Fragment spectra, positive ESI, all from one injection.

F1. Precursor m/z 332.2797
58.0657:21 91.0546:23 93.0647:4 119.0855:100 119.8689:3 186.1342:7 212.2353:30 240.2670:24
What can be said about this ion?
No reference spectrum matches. No confident formula. Small ions: 119.0855 C9H11+, 91.0546 C7H7+, 58.0657 C3H8N+. Retention time: 61 s.

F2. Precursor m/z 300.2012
43.0174:4[C2H3O+] 45.0338:100[C2H5O+] 89.0597:86[C4H9O2+] 115.0573:5 133.0848:24[C6H13O3+ (loss of C6H17NO4)] 145.1003:4[C11H13+ (loss of CH17NO7)]
Identity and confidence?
Likely Hexaethylene glycol, OCCOCCOCCOCCOCCOCCO or a close isomer (C12H26O7, [M+NH4]+). Estimated probability 0.83. Retention time: 67 s.
Structure candidates for C12H26O7 [M+NH4]+, most likely first: Hexaethylene glycol, OCCOCCOCCOCCOCCOCCO, p=45% | not listed, p=55%

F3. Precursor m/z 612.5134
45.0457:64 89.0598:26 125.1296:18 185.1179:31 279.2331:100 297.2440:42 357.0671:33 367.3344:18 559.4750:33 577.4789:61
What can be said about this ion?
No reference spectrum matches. No confident formula. Small ions: 89.0598 C4H9O2+. Retention time: 74 s.

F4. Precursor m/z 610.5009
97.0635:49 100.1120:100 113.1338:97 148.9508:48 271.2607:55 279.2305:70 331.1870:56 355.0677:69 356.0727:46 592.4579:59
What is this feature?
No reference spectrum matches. No confident formula. Small ions: 100.1120 C6H14N+. Retention time: 76 s.

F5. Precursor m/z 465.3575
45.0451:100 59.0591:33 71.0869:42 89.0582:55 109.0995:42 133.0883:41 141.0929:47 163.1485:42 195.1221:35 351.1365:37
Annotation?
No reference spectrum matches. No confident formula. Small ions: 163.1485 C12H19+. Retention time: 76 s.

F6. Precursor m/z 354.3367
43.0180:76[C2H3O+] 57.0698:72[C4H9+] 69.0693:72[C5H9+] 71.0861:56[C5H11+] 81.0696:55[C6H9+] 83.0862:100[C6H11+] 97.1022:40[C7H13+] 123.0799:49[C8H11O+] 133.1020:78[C10H13+] 165.1635:37[C12H21+ (loss of C10H23NO2)]
Identity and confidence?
Tentative composition C22H44NO2+. Estimated probability 0.77. Retention time: 81 s.

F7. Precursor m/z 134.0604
45.0341:17[C2H5O+ (loss of C6H3N)] 77.0368:8 79.0553:35[C6H7+ (loss of C2HNO)] 80.0559:8 86.0963:100 91.0539:22[C7H7+ (loss of HNCO)] 98.0243:10 106.0644:67[C7H8N+ (loss of CO)] 116.0475:28 134.0603:76[C8H8NO+ (precursor)]
Annotation?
The ion is C8H8NO+. Estimated probability 1.00. Retention time: 83 s.
Structure candidates, most likely first: 2-Amino-3-methylbenzoic acid, Cc1cccc(C(=O)O)c1N as [M+H-H2O]+, p=10% | 2,3-dihydroindol-7-one, O=C1C=CC=C2CCN=C12 as [M+H]+, p=5% | 2-Oxindole, O=C1Cc2ccccc2N1 as [M+H]+, p=5% | 2-hydroxycyclohepta-1,3,6-triene-1-carbonitrile, N#CC1=C(O)C=CCC=C1 as [M+H]+, p=5% | 1,5-dihydrocyclopenta[b]pyridin-4-one, O=c1cc[nH]c2c1CC=C2 as [M+H]+, p=5% | not listed, p=70%

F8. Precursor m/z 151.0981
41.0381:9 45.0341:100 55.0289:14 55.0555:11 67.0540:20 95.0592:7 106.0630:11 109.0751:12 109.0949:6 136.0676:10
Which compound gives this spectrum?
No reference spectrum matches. No confident formula. Small ions: 55.0289 C2H3N2+, 45.0341 C2H5O+. Retention time: 89 s.

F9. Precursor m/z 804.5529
59.0584:17 131.0708:33[C6H11O3+] 133.0852:21 141.0920:20[C8H13O2+] 184.0749:31[C12H10NO+] 239.2374:22[C16H31O+] 265.2124:22 636.5392:26 787.8015:23 804.5576:100[C46H79NO8P+ (precursor)]
What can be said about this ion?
Ion C46H79NO8P+, likely [M+H-H2O]+ of C46H80NO9P; structure open. Estimated probability 0.74. Retention time: 101 s.

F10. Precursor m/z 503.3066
45.0335:39[C2H5O+] 45.0441:36 89.0600:62[C4H9O2+ from *CCOCCO] 101.1139:28 111.0726:43 123.0799:44[C8H11O+] 133.0848:100[C6H13O3+ from *CCOCCOCCO] 177.1094:18 197.0790:32 311.1830:26
What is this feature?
[M+H]+ of C22H46O12, probably undecaethylene glycol, OCCOCCOCCOCCOCCOCCOCCOCCOCCOCCOCCO. Likely class: Organooxygen compounds. Estimated probability 0.85. Retention time: 107 s.
Structure candidates for C22H46O12 [M+H]+, most likely first: undecaethylene glycol, OCCOCCOCCOCCOCCOCCOCCOCCOCCOCCOCCO, p=85% | not listed, p=15%

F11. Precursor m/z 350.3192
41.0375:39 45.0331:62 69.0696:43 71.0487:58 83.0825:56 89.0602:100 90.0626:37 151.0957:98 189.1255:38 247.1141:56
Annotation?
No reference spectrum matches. No confident formula. Small ions: 89.0602 C4H9O2+, 69.0696 C5H9+, 45.0331 C2H5O+, 41.0375 C3H5+. Retention time: 117 s.

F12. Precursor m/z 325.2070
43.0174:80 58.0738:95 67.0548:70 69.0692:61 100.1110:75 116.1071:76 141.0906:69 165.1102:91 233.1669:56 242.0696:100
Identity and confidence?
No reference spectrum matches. No confident formula. Small ions: 100.1110 C6H14N+, 69.0692 C5H9+, 67.0548 C5H7+, 43.0174 C2H3O+. Retention time: 134 s.

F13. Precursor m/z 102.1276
41.0397:20[C3H5+ (loss of C3H11N)] 43.0178:16 44.0480:20 46.0286:13 58.0652:100[C3H8N+ (loss of C3H8)] 72.0813:26[C4H10N+ (loss of C2H6)] 74.0964:16[C4H12N+ (loss of C2H4)] 87.0688:20 102.1265:25[C6H16N+ (precursor)]
What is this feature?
[M+H]+ of C6H15N; best candidate, uncertain: Triethylamine, CCN(CC)CC. Likely class: Organonitrogen compounds. Estimated probability 0.56. Retention time: 178 s.
Structure candidates for C6H15N [M+H]+, most likely first: Triethylamine, CCN(CC)CC, p=56% | not listed, p=44%

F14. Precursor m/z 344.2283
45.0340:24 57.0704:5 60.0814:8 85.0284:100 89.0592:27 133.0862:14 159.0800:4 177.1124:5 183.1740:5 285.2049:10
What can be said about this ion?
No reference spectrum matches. No confident formula. Small ions: 89.0592 C4H9O2+, 85.0284 C4H5O2+, 60.0814 C3H10N+, 45.0340 C2H5O+. Retention time: 200 s.

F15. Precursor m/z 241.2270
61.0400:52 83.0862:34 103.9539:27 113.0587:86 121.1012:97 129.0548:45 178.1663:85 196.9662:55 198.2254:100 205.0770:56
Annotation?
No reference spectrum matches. No confident formula. Small ions: 83.0862 C6H11+. Retention time: 203 s.

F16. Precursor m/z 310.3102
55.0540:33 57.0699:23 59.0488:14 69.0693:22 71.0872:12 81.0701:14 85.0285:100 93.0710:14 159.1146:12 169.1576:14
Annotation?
Tentative composition C20H40NO+. Retention time: 273 s.

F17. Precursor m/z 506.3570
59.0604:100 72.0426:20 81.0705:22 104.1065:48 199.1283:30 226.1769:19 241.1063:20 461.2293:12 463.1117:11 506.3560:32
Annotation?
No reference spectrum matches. No confident formula. Small ions: 104.1065 C5H14NO+, 81.0705 C6H9+, 59.0604 C2H7N2+. Retention time: 304 s.

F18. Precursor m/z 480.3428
55.0541:12[C4H7+] 59.0617:27 104.1070:54[C5H14NO+] 124.9992:16[C2H6O4P+] 184.0761:6 240.0922:16 259.2054:5[C18H27O+] 279.1335:6[C12H24O5P+] 391.3304:8[C22H48O3P+ (loss of C2H3NO3)] 480.3465:100[C24H51NO6P+ (precursor)]
What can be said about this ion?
Likely the lipid LPC O-16:1 (C24H50NO6P, [M+H]+). Estimated probability 0.79. Retention time: 307 s.

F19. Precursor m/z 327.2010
45.0342:73[C2H5O+] 45.0444:26 71.0862:23[C5H11+] 85.0626:8 87.0420:12 89.0588:100[C4H9O2+ from *CCOCCO] 133.0848:30[C6H13O3+ from *CCOCCOCCO] 134.0888:10 165.1629:9[C12H21+ (loss of C2H10O8)] 310.0477:10
Best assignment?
[M+H]+ of C14H30O8, probably heptaethylene glycol, OCCOCCOCCOCCOCCOCCOCCO. Likely class: Organooxygen compounds. Estimated probability 0.90. Retention time: 314 s.
Structure candidates for C14H30O8 [M+H]+, most likely first: heptaethylene glycol, OCCOCCOCCOCCOCCOCCOCCO, p=90% | not listed, p=10%

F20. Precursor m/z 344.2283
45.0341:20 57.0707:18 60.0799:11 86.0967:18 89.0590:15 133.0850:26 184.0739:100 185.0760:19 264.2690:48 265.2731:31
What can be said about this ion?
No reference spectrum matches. No confident formula. Small ions: 89.0590 C4H9O2+, 86.0967 C5H12N+, 60.0799 C3H10N+, 57.0707 C4H9+, 45.0341 C2H5O+. Retention time: 329 s.

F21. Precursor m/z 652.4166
59.0616:28 124.9994:15[C2H6O4P+] 184.0735:100[C5H15NO4P+] 235.2421:3 295.2704:4 352.3207:5[C22H42NO2+] 496.3426:5[C24H51NO7P+ (loss of C8H12O3)] 601.4154:6 652.4177:77[C32H63NO10P+ (precursor)]
What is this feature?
A weak lead: PC 24:1;O2, C32H63NO10P, [M]+. Estimated probability 0.51. Retention time: 333 s.

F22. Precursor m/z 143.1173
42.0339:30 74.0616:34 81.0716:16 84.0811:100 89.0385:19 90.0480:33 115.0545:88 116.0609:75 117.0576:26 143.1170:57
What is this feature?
Tentative composition C7H15N2O+. Retention time: 339 s.

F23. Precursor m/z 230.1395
44.0501:12[C2H6N+ (loss of C10H10N4)] 57.0692:15[C4H9+ (loss of C8H7N5)] 58.0651:4[C3H8N+ (loss of C9H8N4)] 62.0597:19 66.0344:6[C4H4N+ (loss of C8H12N4)] 98.0944:5 124.0872:26[C6H10N3+ (loss of C6H6N2)] 147.0876:4 148.0865:13[C8H10N3+ (loss of C4H6N2)] 230.1397:100[C12H16N5+ (precursor)]
What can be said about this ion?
Tentative composition C12H16N5+. Estimated probability 0.73. Retention time: 349 s.

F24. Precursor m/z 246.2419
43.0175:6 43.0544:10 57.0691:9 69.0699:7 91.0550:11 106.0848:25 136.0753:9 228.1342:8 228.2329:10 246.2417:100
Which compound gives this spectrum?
Ion C14H32NO2+, likely [M+H]+ of C14H31NO2; structure open. Retention time: 374 s.

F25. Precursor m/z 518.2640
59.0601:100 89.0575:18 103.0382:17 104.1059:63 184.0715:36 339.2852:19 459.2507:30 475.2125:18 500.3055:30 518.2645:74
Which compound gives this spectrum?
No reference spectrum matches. No confident formula. Small ions: 104.1059 C5H14NO+, 103.0382 C4H7O3+, 59.0601 C2H7N2+. Retention time: 391 s.

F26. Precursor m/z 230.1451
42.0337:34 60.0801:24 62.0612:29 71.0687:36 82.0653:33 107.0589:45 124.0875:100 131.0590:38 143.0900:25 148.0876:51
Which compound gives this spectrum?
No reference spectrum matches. No confident formula. Small ions: 60.0801 C3H10N+. Retention time: 550 s.

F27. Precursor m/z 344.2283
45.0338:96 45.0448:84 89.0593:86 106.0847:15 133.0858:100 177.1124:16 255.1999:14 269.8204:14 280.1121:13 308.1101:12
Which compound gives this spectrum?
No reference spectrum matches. No confident formula. Small ions: 89.0593 C4H9O2+, 45.0338 C2H5O+. Retention time: 695 s.

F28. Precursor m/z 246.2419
44.0486:39[C2H6N+] 44.0622:6 60.0437:51[C2H6NO+ (loss of C12H26O)] 71.0854:13[C5H11+ (loss of C9H21NO2)] 88.0764:11[C4H10NO+ (loss of C10H22O)] 100.1103:9 135.1622:5 193.1242:23 228.1894:12 246.2430:100[C14H32NO2+ (precursor)]
Which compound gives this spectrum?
Tentative composition C14H32NO2+. Estimated probability 0.61. Retention time: 1226 s.
Structure candidates for C14H28O2 [M+NH4]+, most likely first: Myristic acid, CCCCCCCCCCCCCC(=O)O, p=19% | not listed, p=81%

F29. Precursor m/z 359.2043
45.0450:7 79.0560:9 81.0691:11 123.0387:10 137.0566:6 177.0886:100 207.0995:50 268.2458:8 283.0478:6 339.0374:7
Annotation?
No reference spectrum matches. No confident formula. Retention time: 1228 s.

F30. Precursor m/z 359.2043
45.0445:25 121.0644:11[C8H9O+] 123.0755:9[C3H11N2O3+] 155.0650:17 177.0890:100[C7H9N6+ (loss of C7H18O5)] 207.0977:35[C7H15N2O5+ (loss of C7H12N4)] 253.1408:20[C10H17N6O2+ (loss of C4H10O3)] 257.0249:17 313.2058:21 319.2805:26
Which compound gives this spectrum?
Tentatively COCN(CO)c1nc(N(COC)COC)nc(N(COC)COC)n1 or a related isomer (C14H28N6O6, [M+H-H2O]+). Estimated probability 0.57. Retention time: 1259 s.
Structure candidates for C14H28N6O6 [M+H-H2O]+, most likely first: COCN(CO)c1nc(N(COC)COC)nc(N(COC)COC)n1, p=21% | not listed, p=79%

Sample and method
Species: Homo sapiens
Instrument: 6545 Q-TOF LC/MS
Run details: dose: 2 uL injection
Project: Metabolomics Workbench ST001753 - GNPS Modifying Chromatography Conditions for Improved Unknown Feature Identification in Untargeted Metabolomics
